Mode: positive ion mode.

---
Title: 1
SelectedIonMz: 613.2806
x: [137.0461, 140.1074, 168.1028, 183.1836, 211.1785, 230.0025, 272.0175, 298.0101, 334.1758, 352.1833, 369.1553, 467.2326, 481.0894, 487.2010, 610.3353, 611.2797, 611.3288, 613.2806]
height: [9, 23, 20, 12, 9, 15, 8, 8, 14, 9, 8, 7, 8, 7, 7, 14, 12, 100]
Low-mass fragments fit 168.1028 C9H14NO2+, 140.1074 C8H14NO+. No formula scored well. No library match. Elutes at 3.3 min.

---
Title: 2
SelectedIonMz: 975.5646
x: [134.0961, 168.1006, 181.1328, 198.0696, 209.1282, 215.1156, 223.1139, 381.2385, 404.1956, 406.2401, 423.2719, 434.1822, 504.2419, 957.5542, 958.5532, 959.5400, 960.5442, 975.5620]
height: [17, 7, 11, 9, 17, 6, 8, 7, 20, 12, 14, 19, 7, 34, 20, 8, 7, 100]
Losses from the precursor: H2O to 957.5542. Low-mass fragments fit 134.0961 C9H12N+. No formula scored well. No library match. Elutes at 3.3 min.

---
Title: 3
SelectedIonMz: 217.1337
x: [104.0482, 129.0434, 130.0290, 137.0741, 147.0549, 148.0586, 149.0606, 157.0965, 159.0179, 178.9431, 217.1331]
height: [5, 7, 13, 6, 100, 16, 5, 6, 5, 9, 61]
Candidate ion formulas, none certain: C13H17N2O+ (score 0.45, explains 39%). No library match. Elutes at 3.3 min.

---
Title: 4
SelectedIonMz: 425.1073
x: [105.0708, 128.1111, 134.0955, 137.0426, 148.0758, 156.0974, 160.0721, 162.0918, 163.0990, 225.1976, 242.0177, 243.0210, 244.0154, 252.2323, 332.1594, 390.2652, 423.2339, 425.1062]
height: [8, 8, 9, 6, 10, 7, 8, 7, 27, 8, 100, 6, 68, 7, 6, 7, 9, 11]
Low-mass fragments fit 105.0708 C8H9+. Candidate ion formulas, none certain: C13H22N4O10P+ (score 0.19, explains 65%). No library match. Elutes at 3.4 min.

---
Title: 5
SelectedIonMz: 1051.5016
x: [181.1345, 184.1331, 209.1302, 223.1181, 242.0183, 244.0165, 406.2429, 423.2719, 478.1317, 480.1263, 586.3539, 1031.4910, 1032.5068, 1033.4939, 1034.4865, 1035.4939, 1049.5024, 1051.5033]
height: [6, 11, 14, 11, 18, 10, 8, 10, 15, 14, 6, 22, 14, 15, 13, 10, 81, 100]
Losses from the precursor: H2O to 1033.4939, HF to 1031.4910. No formula scored well. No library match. Elutes at 3.4 min.

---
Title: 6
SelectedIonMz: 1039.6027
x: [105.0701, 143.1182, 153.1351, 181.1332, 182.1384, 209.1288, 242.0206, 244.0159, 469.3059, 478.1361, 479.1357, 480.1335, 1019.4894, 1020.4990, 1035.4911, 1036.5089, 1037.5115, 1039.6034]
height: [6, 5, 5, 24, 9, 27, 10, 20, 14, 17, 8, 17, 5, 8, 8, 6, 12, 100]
Low-mass fragments fit 143.1182 C7H15N2O+, 105.0701 C8H9+. No formula scored well. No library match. Elutes at 3.5 min.

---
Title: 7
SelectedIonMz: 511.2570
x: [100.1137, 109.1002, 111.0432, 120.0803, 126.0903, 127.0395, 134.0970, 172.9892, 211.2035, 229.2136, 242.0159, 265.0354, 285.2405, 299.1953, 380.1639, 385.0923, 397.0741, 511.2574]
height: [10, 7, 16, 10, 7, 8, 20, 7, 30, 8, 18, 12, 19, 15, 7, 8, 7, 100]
Low-mass fragments fit 134.0970 C9H12N+, 127.0395 C6H7O3+, 120.0803 C8H10N+. No formula scored well. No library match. Elutes at 3.6 min.

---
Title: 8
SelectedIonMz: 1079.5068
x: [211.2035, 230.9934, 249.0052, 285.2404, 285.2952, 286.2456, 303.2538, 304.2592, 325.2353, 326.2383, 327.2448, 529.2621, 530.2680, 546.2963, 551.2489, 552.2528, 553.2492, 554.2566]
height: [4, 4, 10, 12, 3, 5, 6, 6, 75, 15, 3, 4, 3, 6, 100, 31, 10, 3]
Best ion formula, uncertain: C46H88NaO22S2+. Another ion of the same compound would help confirm this. Much of the strong signal is not assigned to this ion. Elutes at 3.7 min.

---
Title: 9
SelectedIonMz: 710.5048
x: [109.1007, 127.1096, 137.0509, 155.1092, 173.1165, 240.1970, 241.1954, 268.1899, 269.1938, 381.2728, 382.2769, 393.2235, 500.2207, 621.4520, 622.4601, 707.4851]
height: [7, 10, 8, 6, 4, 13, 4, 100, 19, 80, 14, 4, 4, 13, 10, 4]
label: ["C8H13+", null, null, null, "C9H17O3+", "C14H26NO2+", null, "C15H26NO3+", null, null, null, "C17H33N2O8+", null, null, null, null]
Best ion formula, uncertain: C37H68N5O8+. (p = 0.65). Elutes at 3.8 min.

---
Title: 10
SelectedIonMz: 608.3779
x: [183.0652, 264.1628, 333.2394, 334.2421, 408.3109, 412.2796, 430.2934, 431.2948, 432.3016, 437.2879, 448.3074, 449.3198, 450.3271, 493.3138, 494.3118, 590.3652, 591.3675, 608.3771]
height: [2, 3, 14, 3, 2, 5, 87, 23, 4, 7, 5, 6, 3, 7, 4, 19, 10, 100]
Losses from the precursor: H2O to 590.3652. No formula scored well. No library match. Elutes at 4.4 min.

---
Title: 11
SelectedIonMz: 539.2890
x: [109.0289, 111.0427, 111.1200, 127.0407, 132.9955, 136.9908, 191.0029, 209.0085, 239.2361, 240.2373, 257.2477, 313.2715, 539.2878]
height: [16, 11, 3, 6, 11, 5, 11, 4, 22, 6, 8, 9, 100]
label: ["C6H5O2+", null, null, null, "C4H5O3S+", "C3H5O4S+", "C2H7O10+", "C9H5O6+", "C16H31O+", null, "C16H33O2+", "C19H37O3+", "C25H47O10S+ (precursor)"]
Best ion formula, uncertain: C25H47O10S+. Another ion of the same compound would help confirm this. (p = 0.56). Elutes at 4.7 min.

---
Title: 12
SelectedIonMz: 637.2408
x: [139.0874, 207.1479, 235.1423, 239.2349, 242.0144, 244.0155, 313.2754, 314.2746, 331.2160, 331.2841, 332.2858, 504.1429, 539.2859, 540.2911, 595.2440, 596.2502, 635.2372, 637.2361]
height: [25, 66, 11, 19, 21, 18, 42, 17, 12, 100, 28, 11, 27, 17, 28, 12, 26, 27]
Low-mass fragments fit 139.0874 C7H11N2O+. No formula scored well. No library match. Elutes at 4.7 min.

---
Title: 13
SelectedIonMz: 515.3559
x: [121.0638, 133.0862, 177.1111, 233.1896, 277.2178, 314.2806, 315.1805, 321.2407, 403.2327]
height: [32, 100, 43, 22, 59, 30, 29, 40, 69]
label: ["C8H9O+", null, null, "C16H25O+", "C18H29O2+", null, "C16H27O6+", "C20H33O3+", "C20H35O8+"]
Tentatively CC(C)(C)CC(C)(C)c1ccc(OCCOCCOCCOCCOCCOCCOCCO)cc1 (C28H50O8, [M+H]+). Class: Benzene and substituted derivatives. (p = 0.59). Elutes at 6.0 min.
Candidates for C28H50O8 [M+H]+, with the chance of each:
- CC(C)(C)CC(C)(C)c1ccc(OCCOCCOCCOCCOCCOCCOCCO)cc1 (0.59)
- none of these (0.41)

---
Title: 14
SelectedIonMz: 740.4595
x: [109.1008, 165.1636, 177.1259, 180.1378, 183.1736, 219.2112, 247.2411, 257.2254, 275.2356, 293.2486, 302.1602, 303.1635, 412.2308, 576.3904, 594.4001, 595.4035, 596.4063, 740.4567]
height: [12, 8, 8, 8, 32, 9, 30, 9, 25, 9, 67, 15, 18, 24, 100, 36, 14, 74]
Losses from the precursor: C6H10O4 to 594.4001. Low-mass fragments fit 165.1636 C12H21+, 109.1008 C8H13+. Candidate ion formulas, none certain: C39H66NO12+ (score 0.33, explains 94%). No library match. Elutes at 6.3 min.

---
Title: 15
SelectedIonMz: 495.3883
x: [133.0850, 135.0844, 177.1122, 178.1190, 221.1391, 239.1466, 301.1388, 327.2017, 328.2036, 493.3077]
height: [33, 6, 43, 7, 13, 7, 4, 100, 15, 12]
label: ["C6H13O3+", null, "C8H17O4+", null, "C10H21O5+", null, null, "C14H31O8+", null, null]
Ion C26H55O8+, likely [M+H]+ of C26H54O8; structure open. (p = 0.87). Elutes at 6.4 min.
Candidates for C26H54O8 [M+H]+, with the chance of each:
- Dodecylheptaglycol, CCCCCCCCCCCCOCCOCCOCCOCCOCCOCCOCCO (0.46)
- CCCCCCCC(CCCC)OCCOCCOCCOCCOCCOCCOCCO (0.03)
- none of these (0.51)

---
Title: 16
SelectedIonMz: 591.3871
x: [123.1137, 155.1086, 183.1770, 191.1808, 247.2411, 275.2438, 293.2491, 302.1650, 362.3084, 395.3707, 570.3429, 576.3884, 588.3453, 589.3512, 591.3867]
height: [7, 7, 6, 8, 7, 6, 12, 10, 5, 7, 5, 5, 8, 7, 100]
Best ion formula, uncertain: C29H60KO9+. Another ion of the same compound would help confirm this. Elutes at 7.0 min.

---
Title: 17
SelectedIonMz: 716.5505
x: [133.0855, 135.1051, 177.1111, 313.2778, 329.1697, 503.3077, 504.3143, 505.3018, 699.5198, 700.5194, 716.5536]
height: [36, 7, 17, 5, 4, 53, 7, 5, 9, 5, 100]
label: ["C6H13O3+", null, "C8H17O4+", null, null, "C22H47O12+", null, null, null, "C35H74NO12+ (CH4 lost)", "C36H78NO12+ (precursor)"]
Best ion formula, uncertain: C36H78NO12+. (p = 0.55). Elutes at 7.5 min.
Candidates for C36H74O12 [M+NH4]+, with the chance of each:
- CCCCCCCCCCCCCCOCCOCCOCCOCCOCCOCCOCCOCCOCCOCCOCCO (0.24)
- none of these (0.76)

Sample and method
Source: Cyanobacteria
Mass spectrometer: maXis
Data set: Cyanobacteria Plate 32 33 34
Accession: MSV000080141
